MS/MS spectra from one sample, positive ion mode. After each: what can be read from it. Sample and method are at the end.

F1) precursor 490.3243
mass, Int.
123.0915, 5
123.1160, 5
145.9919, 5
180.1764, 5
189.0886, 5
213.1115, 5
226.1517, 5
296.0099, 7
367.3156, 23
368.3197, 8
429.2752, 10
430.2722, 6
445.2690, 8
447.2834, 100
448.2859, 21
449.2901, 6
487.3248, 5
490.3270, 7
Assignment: Likely the lipid LPE O-18:0 (C23H50NO6P, [M+Na]+). This scan alone may not settle the call. Estimated probability 0.71. Retention time: 7.6 min.
Peak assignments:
- 490.3270: precursor
- 447.2834: C21H45NaO6P+ (loss of C2H5N)
- 445.2690: C21H43NaO6P+ (loss of C2H7N)
- 123.1160: C9H15+

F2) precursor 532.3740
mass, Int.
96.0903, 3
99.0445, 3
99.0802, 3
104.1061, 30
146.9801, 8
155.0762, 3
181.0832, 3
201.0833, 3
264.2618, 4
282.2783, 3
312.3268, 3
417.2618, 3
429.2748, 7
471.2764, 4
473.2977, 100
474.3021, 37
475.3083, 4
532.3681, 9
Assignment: Likely the lipid LPC O-18:0 (C26H56NO6P, [M+Na]+). Estimated probability 0.77. Retention time: 7.6 min.
Peak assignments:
- 532.3681: precursor
- 473.2977: C23H47NaO6P+ (loss of C3H9N)
- 104.1061: C5H14NO+

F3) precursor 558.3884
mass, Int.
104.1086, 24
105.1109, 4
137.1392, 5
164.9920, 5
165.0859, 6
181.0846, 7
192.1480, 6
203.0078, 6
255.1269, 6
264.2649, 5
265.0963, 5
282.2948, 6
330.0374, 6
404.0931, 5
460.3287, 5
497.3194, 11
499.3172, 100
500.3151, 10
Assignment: Ion formula probably C28H58NNaO6P+. Retention time: 7.8 min.

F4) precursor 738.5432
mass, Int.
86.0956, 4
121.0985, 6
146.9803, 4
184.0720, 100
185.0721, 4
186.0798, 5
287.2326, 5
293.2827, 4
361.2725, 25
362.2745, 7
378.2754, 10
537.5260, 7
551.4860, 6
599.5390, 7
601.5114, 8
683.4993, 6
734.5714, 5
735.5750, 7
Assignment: A weak lead: PC O-34:5, C42H76NO7P, [M+H]+. This scan alone may not settle the call. Estimated probability 0.69. Retention time: 8.0 min.
Peak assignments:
- 683.4993: C39H72O7P+ (loss of C3H5N)
- 599.5390: C40H71O3+ (loss of C2H6NO4P)
- 378.2754: C19H41NO4P+
- 361.2725: C23H37O3+
- 293.2827: C20H37O+

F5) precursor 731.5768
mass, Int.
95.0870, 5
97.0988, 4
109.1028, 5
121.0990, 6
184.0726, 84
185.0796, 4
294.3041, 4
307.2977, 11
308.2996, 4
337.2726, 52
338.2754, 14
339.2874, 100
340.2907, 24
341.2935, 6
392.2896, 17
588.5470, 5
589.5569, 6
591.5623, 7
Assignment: The ion is C41H81NO7P+. Class: Glycerophospholipids. The selected precursor is its M+1 isotope peak. Estimated probability 0.95. Retention time: 8.0 min.

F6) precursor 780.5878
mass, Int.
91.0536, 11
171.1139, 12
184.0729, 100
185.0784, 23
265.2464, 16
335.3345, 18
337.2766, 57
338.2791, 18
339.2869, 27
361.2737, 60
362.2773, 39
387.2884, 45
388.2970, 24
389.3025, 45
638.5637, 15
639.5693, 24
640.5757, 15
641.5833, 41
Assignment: Ion formula probably C45H83NO7P+. Class: Glycerophospholipids. Estimated probability 0.88. Retention time: 8.1 min.
Peak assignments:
- 641.5833: C43H77O3+ (loss of C2H6NO4P)
- 640.5757: C39H79NO3P+ (loss of C6H4O4)
- 639.5693: C43H75O3+ (loss of C2H8NO4P)
- 638.5637: C39H77NO3P+ (loss of C6H6O4)
- 388.2970: C21H43NO3P+
- 387.2884: C25H39O3+
- 361.2737: C23H37O3+
- 337.2766: C24H35N+•
- 91.0536: C7H7+

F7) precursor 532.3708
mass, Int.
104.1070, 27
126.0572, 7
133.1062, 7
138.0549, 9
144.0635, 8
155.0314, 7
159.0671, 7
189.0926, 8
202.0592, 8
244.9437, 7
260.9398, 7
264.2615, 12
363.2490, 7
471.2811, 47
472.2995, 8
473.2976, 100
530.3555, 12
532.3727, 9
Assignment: A weak lead: LPC O-18:0, C26H56NO6P, [M+Na]+. This scan alone may not settle the call. Estimated probability 0.54. Retention time: 7.7 min.
Peak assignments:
- 532.3727: precursor
- 473.2976: C23H47NaO6P+ (loss of C3H9N)
- 202.0592: C6H14NNaO3P+
- 144.0635: C4H11NNaO3+
- 138.0549: C7H8NO2+
- 104.1070: C5H14NO+

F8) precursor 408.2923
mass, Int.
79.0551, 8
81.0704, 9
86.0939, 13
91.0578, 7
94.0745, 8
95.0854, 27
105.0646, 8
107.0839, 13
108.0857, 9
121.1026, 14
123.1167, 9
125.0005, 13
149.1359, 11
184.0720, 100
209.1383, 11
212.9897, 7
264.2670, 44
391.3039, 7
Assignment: Low-mass fragments fit 123.1167 C9H15+, 95.0854 C7H11+. No confident formula. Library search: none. Retention time: 7.7 min.

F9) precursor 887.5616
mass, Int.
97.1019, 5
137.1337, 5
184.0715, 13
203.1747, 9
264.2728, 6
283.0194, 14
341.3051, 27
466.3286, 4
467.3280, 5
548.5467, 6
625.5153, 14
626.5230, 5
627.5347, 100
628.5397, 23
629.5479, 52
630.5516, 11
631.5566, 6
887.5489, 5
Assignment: A weak lead: PI 38:4, C47H83O13P, [M+H]+. Estimated probability 0.53. Retention time: 7.7 min.
Peak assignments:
- 629.5479: C41H73O4+
- 627.5347: C41H71O4+
- 341.3051: C21H41O3+

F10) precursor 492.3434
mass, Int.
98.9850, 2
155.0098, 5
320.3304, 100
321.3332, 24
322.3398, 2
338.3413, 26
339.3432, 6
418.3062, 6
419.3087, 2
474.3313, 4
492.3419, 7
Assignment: Likely the lipid LPE O-20:2 (C25H50NO6P, [M+H]+). Estimated probability 0.88. Retention time: 7.8 min.
Peak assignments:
- 492.3419: precursor
- 418.3062: C22H45NO4P+ (loss of C3H6O2)
- 338.3413: C22H44NO+ (loss of C3H7O5P)
- 320.3304: C22H42N+ (loss of C3H9O6P)
- 155.0098: C3H8O5P+

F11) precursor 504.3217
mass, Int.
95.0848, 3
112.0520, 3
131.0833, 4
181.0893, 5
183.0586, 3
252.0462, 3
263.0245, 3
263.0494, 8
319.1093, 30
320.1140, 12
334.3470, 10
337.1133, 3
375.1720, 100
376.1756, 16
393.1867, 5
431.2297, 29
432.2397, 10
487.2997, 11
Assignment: Tentatively CC(C)(C)c1cc2c(c(C(C)(C)C)c1)OP(=O)(O)Oc1c(cc(C(C)(C)C)cc1C(C)(C)C)C2 (C29H43O4P, [M+NH4]+). Estimated probability 0.56. Retention time: 8.1 min.
Possible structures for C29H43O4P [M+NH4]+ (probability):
- CC(C)(C)c1cc2c(c(C(C)(C)C)c1)OP(=O)(O)Oc1c(cc(C(C)(C)C)cc1C(C)(C)C)C2, p=0.56
- not listed, p=0.44
Peak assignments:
- 375.1720: C21H28O4P+ (loss of C8H19N)
- 334.3470: C23H44N+ (loss of C6H3O4P)
- 319.1093: C17H20O4P+ (loss of C12H27N)

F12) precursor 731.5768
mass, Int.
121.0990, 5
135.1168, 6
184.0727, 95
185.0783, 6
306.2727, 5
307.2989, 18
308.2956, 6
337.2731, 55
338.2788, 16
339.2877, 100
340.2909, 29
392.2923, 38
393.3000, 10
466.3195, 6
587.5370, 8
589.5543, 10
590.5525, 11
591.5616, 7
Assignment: The ion is C41H81NO7P+. Class: Glycerophospholipids. The selected precursor is its M+1 isotope peak. Estimated probability 0.95. Retention time: 7.8 min.

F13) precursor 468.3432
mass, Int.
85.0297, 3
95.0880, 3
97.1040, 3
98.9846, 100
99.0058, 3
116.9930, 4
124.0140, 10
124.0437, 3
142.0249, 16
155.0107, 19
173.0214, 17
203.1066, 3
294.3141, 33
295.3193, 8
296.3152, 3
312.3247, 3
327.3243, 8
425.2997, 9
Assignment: Likely the lipid LPE O-18:0 (C23H50NO6P, [M+H]+). Estimated probability 0.88. Retention time: 7.6 min.
Peak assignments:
- 327.3243: C21H43O2+ (loss of C2H8NO4P)
- 294.3141: C20H40N+ (loss of C3H11O6P)
- 173.0214: C3H10O6P+
- 155.0107: C3H8O5P+
- 98.9846: H4O4P+

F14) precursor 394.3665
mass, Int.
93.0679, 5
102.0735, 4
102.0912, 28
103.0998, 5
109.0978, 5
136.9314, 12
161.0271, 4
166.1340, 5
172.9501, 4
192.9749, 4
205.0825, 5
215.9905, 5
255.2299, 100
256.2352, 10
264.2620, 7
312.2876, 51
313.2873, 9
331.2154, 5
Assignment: Ion formula probably C25H48NO2+. This scan alone may not settle the call. Retention time: 7.9 min.

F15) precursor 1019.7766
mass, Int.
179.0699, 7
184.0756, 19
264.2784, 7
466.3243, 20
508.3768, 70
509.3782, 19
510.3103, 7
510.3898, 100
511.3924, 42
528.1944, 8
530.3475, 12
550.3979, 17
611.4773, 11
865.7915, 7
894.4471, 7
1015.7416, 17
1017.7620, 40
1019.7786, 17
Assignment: Ion formula probably C59H108N2O9P+. Estimated probability 0.60. Retention time: 7.7 min.
Peak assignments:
- 1019.7786: precursor
- 510.3898: C26H57NO6P+
- 510.3103: C31H45NO3P+
- 508.3768: C33H50NO3+
- 179.0699: C10H11O3+

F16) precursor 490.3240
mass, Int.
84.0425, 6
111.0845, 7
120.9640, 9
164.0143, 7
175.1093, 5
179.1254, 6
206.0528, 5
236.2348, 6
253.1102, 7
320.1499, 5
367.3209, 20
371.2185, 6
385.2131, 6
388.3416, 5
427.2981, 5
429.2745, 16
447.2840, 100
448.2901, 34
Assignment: Likely the lipid LPE O-18:0 (C23H50NO6P, [M+Na]+). This scan alone may not settle the call. Estimated probability 0.70. Retention time: 7.6 min.
Peak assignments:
- 447.2840: C21H45NaO6P+ (loss of C2H5N)
- 236.2348: C14H31NNa+
- 84.0425: C2H7NNaO+

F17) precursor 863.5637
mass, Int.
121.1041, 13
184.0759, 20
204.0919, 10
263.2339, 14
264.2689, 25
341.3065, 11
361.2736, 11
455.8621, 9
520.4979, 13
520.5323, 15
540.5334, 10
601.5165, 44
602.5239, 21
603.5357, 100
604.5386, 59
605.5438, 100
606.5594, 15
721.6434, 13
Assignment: Ion formula probably C45H84O13P+. Retention time: 7.8 min.

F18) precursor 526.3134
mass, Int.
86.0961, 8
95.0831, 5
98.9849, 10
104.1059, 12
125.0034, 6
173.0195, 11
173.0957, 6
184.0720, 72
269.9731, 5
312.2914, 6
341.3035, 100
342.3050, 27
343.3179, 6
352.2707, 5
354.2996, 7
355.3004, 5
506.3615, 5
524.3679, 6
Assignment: A weak lead: LPS 18:0, C24H48NO9P, [M+H]+. Estimated probability 0.55. Retention time: 7.6 min.
Peak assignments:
- 354.2996: C21H40NO3+ (loss of C3H9O6P)
- 341.3035: C21H41O3+ (loss of C3H8NO6P)
- 173.0957: C12H13O+
- 173.0195: C3H10O6P+
- 104.1059: C5H14NO+
- 86.0961: C5H12N+

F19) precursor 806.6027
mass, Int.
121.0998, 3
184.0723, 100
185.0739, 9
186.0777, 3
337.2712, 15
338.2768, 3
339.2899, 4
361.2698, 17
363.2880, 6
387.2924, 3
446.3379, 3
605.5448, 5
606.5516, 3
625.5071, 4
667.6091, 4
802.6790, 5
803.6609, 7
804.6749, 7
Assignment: Ion formula probably C47H85NO7P+. Retention time: 8.0 min.
Peak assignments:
- 363.2880: C23H39O3+

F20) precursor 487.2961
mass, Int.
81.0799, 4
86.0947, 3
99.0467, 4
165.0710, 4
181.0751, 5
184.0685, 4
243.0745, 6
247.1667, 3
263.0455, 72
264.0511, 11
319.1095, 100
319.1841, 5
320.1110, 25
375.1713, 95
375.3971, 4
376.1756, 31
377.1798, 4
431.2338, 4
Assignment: Tentatively CC(C)(C)c1cc2c(c(C(C)(C)C)c1)OP(=O)(O)Oc1c(cc(C(C)(C)C)cc1C(C)(C)C)C2 (C29H43O4P, [M+H]+). This scan alone may not settle the call. Estimated probability 0.53. Retention time: 8.1 min.
Possible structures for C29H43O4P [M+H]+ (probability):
- CC(C)(C)c1cc2c(c(C(C)(C)C)c1)OP(=O)(O)Oc1c(cc(C(C)(C)C)cc1C(C)(C)C)C2, p=0.53
- not listed, p=0.47
Peak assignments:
- 375.1713: C21H28O4P+ (loss of C8H16)
- 319.1095: C17H20O4P+ (loss of C12H24)
- 263.0455: C13H12O4P+

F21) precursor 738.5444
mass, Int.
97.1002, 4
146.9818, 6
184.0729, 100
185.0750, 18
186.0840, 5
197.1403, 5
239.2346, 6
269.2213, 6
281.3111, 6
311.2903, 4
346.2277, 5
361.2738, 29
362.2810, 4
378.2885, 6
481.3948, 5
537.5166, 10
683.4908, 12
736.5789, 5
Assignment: A weak lead: PC O-34:5, C42H76NO7P, [M+H]+. This scan alone may not settle the call. Estimated probability 0.69. Retention time: 8.0 min.
Peak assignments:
- 362.2810: C19H41NO3P+
- 361.2738: C23H37O3+
- 97.1002: C7H13+

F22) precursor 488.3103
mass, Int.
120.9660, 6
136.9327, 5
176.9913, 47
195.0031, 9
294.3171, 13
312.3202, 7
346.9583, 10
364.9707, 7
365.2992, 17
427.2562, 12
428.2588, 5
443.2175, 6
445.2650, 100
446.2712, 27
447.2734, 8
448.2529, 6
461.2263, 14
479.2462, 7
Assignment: The ion is C23H48NNaO6P+. This scan alone may not settle the call. Retention time: 7.6 min.

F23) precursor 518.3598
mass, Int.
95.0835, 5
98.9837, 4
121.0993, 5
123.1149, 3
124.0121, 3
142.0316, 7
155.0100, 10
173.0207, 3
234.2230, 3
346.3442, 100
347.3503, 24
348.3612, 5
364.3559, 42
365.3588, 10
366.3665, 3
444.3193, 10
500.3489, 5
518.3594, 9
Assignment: Ion formula probably C27H53NO6P+. This scan alone may not settle the call. Retention time: 7.9 min.

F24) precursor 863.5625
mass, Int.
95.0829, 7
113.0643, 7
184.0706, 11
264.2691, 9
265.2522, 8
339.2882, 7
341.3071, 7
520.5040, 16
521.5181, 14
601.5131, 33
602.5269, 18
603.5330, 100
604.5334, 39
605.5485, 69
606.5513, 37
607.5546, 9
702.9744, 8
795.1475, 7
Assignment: Likely formula C45H83O13P ([M+H]+, ion C45H84O13P+). Class: Glycerophospholipids. Estimated probability 0.79. Retention time: 7.9 min.
Peak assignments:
- 605.5485: C39H73O4+
- 603.5330: C39H71O4+
- 602.5269: C39H70O4+•
- 339.2882: C21H39O3+
- 265.2522: C18H33O+

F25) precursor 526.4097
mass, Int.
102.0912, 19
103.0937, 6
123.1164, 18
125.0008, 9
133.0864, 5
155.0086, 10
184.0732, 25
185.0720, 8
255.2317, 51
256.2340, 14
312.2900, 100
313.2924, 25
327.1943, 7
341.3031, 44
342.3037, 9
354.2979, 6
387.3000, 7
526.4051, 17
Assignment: Low-mass fragments fit 123.1164 C9H15+, 102.0912 C5H12NO+. No confident formula. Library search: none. Retention time: 7.9 min.

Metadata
Sample origin: Homo sapiens
Instrument: maXis
Material: sputum
Clinical group: cystic fibrosis
Method: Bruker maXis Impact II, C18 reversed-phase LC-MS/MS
Extract: ethyl acetate and methanol
Study: Longitudinal CF Sputum Samples
MassIVE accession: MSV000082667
